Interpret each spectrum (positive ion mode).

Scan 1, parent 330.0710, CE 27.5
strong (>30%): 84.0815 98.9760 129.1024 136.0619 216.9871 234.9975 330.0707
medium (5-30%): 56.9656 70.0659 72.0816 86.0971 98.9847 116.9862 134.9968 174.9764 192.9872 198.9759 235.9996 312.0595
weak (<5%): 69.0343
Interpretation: By mass alone: 136.0619 C5H6N5+, 129.1024 C6H13N2O+, 86.0971 C5H12N+, 84.0815 C5H10N+. No confident formula. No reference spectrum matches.

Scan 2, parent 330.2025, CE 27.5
strong (>30%): 70.0659 [C4H8N+]
medium (5-30%): 74.0608 [C3H8NO+] 84.0451 [C4H6NO+] 86.0971 [C5H12N+] 98.9847 116.0709 [C5H10NO2+] 120.0811 [C8H10N+] 121.0846 128.1072 [C7H14NO+] 171.1128 [C8H15N2O2+] 187.1442 [C9H19N2O2+] 199.1078 [C9H15N2O3+] 229.1547 [C11H21N2O3+]
weak (<5%): 56.0503 [C3H6N+]
Interpretation: Likely formula C15H27N3O5 ([M+H]+, ion C15H28N3O5+). Likely class: Carboxylic acids and derivatives. Confidence 0.98.
Possible structures for C15H27N3O5 [M+H]+ (probability): Thr-Ile-Pro, CCC(C)C(NC(=O)C(N)C(C)O)C(=O)N1CCCC1C(=O)O: 0.18; Thr-Pro-Ile, CCC(C)C(NC(=O)C1CCCN1C(=O)C(N)C(C)O)C(=O)O: 0.04; something else: 0.78

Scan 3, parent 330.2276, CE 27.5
strong (>30%): 98.9847 114.0917 [C6H12NO+] 144.1020 [C7H14NO2+] 330.2273 [C17H32NO5+ (precursor)]
medium (5-30%): 58.0660 [C3H8N+] 72.0817 [C4H10N+] 84.0814 [C5H10N+] 96.0813 [C6H10N+] 108.0812 [C7H10N+] 126.0916 [C7H12NO+] 128.1073 [C7H14NO+]
weak (<5%): 173.0445 [C7H9O5+] 176.9897
Interpretation: Tentative composition C17H32NO5+. Confidence 0.78.
